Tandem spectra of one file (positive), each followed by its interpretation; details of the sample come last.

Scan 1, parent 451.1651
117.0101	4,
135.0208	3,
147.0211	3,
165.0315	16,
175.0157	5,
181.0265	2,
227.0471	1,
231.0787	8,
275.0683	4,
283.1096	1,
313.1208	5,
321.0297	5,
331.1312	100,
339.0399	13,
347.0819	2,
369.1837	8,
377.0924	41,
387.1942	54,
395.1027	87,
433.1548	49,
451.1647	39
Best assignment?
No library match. Tentative formulas, best first: C19H33O8P2+ (100% of fragment height); C24H29NaO5P+ (100% of fragment height). Top candidate: [M+H]+ of C19H32O8P2. Assuming C19H33O8P2+: fragment formulas: 433.1548 C19H31O7P2+, 395.1027 C15H25O8P2+, 377.0924 C15H23O7P2+. Precursor loses H2O to 433.1548, C4H8 to 395.1027. Retention 201 s.

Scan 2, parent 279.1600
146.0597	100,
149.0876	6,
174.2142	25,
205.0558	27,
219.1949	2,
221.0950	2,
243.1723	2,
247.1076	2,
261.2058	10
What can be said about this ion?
Ion formula C16H23O4+; adduct and structure open. A better scan would help confirm this. Some main peaks are unassigned, so the spectrum may be mixed. Retention 187 s.

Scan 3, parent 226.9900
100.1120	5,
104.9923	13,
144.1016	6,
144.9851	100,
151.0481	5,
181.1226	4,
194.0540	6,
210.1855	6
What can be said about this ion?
Reads as inorganic or metal-containing ion. A better scan would help confirm this. Retention 169 s.

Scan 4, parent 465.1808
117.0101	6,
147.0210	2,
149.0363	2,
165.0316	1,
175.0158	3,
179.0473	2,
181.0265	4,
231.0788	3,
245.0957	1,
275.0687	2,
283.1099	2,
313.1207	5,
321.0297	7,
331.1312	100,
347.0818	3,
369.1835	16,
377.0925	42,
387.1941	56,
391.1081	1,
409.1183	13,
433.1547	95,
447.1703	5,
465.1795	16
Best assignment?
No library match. Tentative formulas, best first: C20H35O8P2+ (100% of fragment height). Top candidate: [M+H]+ of C20H34O8P2. Assuming C20H35O8P2+: peaks explained: 433.1547 C19H31O7P2+, 409.1183 C16H27O8P2+, 377.0925 C15H23O7P2+, 369.1835 C19H30O5P+. Precursor loses CH4O to 433.1547, C4H8 to 409.1183. Retention 207 s.

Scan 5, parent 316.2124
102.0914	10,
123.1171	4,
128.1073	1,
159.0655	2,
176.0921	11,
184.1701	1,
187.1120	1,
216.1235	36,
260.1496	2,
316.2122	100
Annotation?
[M+H]+ of C16H29NO5; best candidate, uncertain: COC(=O)CCC(=O)OCCN1C(C)(C)CC(O)CC1(C)C. Retention 188 s.
Candidates for C16H29NO5 [M+H]+, with the chance of each: COC(=O)CCC(=O)OCCN1C(C)(C)CC(O)CC1(C)C 0.64 | C=C(CC(=O)OC)OOCCN1C(C)(C)CC(O)CC1(C)C 0.06 | COC(=O)CCC(=O)OCCN1C(C)(C)CCC(O)C1(C)C 0.03 | other 0.27

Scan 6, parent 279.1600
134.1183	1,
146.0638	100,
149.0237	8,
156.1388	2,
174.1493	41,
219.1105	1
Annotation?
Ion formula probably C16H23O4+. A better scan would help confirm this. Some main peaks are unassigned, so the spectrum may be mixed. Retention 186 s.

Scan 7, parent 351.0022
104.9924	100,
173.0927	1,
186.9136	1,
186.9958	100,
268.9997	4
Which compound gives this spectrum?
Likely salt cluster ion: C8H12O8Na5+. Retention 162 s.

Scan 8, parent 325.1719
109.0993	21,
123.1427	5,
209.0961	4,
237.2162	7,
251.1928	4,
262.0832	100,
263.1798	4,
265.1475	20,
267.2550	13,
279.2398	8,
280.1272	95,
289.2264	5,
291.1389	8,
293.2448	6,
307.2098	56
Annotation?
Ion formula C20H22FN2O+; adduct and structure open. A better scan would help confirm this. Retention 188 s.

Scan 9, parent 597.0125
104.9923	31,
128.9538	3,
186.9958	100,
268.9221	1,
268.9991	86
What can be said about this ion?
Likely salt cluster ion: C14H21O14Na8+. Retention 168 s.

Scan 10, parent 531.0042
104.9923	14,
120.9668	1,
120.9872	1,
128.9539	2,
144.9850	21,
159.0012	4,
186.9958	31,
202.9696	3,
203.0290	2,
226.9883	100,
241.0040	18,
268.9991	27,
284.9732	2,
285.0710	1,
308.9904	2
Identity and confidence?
Reads as inorganic or metal-containing ion. A better scan would help confirm this. Retention 166 s.

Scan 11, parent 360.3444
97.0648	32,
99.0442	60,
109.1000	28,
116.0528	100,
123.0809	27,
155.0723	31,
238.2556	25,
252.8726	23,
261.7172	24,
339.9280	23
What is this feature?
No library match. Formula: undetermined. Small ions: 123.0809 C8H11O+, 99.0442 C5H7O2+, 97.0648 C6H9O+. Retention 199 s.

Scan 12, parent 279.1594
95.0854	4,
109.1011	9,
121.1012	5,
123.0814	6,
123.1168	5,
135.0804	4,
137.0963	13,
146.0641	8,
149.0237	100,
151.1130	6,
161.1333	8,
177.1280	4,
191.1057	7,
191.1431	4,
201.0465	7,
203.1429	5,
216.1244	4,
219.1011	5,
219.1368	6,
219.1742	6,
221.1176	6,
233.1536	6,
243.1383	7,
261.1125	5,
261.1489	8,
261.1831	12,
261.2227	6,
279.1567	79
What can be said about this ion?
Fragments: 149.0237 C8H5O3+, 137.0963 C9H13O+. C16H23O4+; most likely C16H22O4 as [M+H]+. No structure assigned. Retention 204 s.
Candidates for C16H22O4 [M+H]+, with the chance of each: Dibutyl phthalate, CCCCOC(=O)c1ccccc1C(=O)OCCCC 0.10 | Diisobutyl phthalate, CC(C)COC(=O)c1ccccc1C(=O)OCC(C)C 0.03 | other 0.87

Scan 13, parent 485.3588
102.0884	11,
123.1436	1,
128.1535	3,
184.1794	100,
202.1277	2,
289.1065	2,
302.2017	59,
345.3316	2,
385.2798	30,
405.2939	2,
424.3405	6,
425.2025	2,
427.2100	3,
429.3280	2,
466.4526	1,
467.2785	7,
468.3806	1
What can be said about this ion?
Ion formula C26H49N2O6+; adduct and structure open. A better scan would help confirm this. Some main peaks are unassigned, so the spectrum may be mixed. Retention 204 s.

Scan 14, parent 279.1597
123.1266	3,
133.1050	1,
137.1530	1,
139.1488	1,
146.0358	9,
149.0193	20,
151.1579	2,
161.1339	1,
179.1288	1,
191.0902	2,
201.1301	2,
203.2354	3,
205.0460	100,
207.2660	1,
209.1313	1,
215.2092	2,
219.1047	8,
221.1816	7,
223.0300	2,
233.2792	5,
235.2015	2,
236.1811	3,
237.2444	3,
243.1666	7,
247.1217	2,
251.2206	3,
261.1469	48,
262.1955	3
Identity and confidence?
Ion formula C16H23O4+; adduct and structure open. A better scan would help confirm this. Some main peaks are unassigned, so the spectrum may be mixed. Retention 195 s.

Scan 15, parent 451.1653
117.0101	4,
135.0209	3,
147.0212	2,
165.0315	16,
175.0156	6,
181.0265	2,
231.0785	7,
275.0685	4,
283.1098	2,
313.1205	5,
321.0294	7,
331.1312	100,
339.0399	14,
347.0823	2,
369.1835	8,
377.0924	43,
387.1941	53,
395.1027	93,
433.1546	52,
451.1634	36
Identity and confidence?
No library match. Tentative formulas, best first: C19H33O8P2+ (100% of fragment height). Top candidate: [M+H]+ of C19H32O8P2. Assuming C19H33O8P2+: assigned ions: 433.1546 C19H31O7P2+, 395.1027 C15H25O8P2+, 377.0924 C15H23O7P2+, 369.1835 C19H30O5P+, 339.0399 C11H17O8P2+, 165.0315 C5H10O4P+. Precursor loses H2O to 433.1546, C4H8 to 395.1027. Retention 192 s.

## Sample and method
Instrument: LTQ Velos ETD
Study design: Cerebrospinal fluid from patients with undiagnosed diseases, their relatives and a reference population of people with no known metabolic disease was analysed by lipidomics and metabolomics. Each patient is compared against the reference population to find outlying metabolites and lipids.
Method: LC-MS/MS lipidomics, positive mode
Run type: pooled QC
Study: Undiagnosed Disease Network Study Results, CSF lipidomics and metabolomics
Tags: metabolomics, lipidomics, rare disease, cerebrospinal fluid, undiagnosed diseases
